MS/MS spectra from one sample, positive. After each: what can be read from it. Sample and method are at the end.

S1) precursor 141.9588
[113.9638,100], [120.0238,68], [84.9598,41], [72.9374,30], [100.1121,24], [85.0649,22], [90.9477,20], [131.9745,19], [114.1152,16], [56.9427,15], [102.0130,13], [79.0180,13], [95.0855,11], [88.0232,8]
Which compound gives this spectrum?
Likely inorganic or metal-containing ion. (p = 0.80). Observed at 2.4 min.

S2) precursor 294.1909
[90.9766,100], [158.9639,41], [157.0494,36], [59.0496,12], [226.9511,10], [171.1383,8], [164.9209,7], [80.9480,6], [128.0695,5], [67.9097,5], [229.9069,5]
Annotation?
Tentative composition C13H28NO6+. Some main peaks are unassigned, so the spectrum may be mixed. Observed at 2.4 min.

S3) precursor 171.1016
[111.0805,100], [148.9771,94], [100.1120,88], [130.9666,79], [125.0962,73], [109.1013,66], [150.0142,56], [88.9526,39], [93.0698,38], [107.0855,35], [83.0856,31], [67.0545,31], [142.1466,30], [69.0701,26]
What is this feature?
Likely formula C9H14O3 ([M+H]+, ion C9H15O3+). Some main peaks are unassigned, so the spectrum may be mixed. Observed at 2.4 min.

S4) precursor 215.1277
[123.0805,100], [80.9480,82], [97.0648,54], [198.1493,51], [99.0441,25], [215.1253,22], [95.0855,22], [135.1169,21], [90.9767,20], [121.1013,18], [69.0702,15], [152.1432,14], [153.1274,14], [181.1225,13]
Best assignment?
Tentative composition C11H19O4+. (p = 0.61). Observed at 2.5 min.
Peak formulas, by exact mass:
  69.0702 = C5H9+ (loss of C6H10O4)
  95.0855 = C7H11+ (loss of C4H8O4)
  97.0648 = C6H9O+ (loss of C5H10O3)
  99.0441 = C5H7O2+ (loss of C6H12O2)
  121.1013 = C9H13+ (loss of C2H6O4)
  123.0805 = C8H11O+ (loss of C3H8O3)
  135.1169 = C10H15+ (loss of CH4O4)
  153.1274 = C10H17O+ (loss of CH2O3)

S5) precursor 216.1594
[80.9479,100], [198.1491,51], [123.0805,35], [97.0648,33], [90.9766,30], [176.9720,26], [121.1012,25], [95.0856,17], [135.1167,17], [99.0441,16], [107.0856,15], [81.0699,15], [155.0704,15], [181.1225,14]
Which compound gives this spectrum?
Tentative composition C11H22NO3+. (p = 0.81). Observed at 2.5 min.
Peak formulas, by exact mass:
  81.0699 = C6H9+ (loss of C5H13NO3)
  95.0856 = C7H11+ (loss of C4H11NO3)
  97.0648 = C6H9O+ (loss of C5H13NO2)
  99.0441 = C5H7O2+ (loss of C6H15NO)
  107.0856 = C8H11+ (loss of C3H11NO3)
  121.1012 = C9H13+ (loss of C2H9NO3)
  123.0805 = C8H11O+ (loss of C3H11NO2)
  135.1167 = C10H15+ (loss of CH7NO3)
  181.1225 = C11H17O2+ (loss of H2O + NH3)
  198.1491 = C11H20NO2+ (loss of H2O)

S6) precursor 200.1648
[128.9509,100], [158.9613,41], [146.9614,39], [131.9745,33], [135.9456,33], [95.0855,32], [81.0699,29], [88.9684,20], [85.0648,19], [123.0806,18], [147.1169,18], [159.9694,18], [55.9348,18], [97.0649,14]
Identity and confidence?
Tentative composition C11H22NO2+. Some main peaks are unassigned, so the spectrum may be mixed. Observed at 2.5 min.

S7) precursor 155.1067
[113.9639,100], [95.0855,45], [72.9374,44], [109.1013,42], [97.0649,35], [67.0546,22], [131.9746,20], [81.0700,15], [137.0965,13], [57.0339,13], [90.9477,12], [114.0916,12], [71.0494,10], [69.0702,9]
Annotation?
Likely formula C9H14O2 ([M+H]+, ion C9H15O2+). (p = 0.92). Observed at 2.5 min.
Peak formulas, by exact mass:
  57.0339 = C3H5O+ (loss of C6H10O)
  67.0546 = C5H7+ (loss of C4H8O2)
  69.0702 = C5H9+ (loss of C4H6O2)
  71.0494 = C4H7O+ (loss of C5H8O)
  81.0700 = C6H9+ (loss of C3H6O2)
  95.0855 = C7H11+ (loss of C2H4O2)
  97.0649 = C6H9O+ (loss of C3H6O)
  109.1013 = C8H13+ (loss of CH2O2)
  137.0965 = C9H13O+ (loss of H2O)

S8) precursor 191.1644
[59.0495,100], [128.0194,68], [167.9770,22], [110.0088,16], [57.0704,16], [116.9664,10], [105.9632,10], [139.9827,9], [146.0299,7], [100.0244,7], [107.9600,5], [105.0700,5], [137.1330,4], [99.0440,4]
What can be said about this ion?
Likely formula C10H22O3 ([M+H]+, ion C10H23O3+). Some main peaks are unassigned, so the spectrum may be mixed. Observed at 2.5 min.

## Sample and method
Run details: a blank or control run
MassIVE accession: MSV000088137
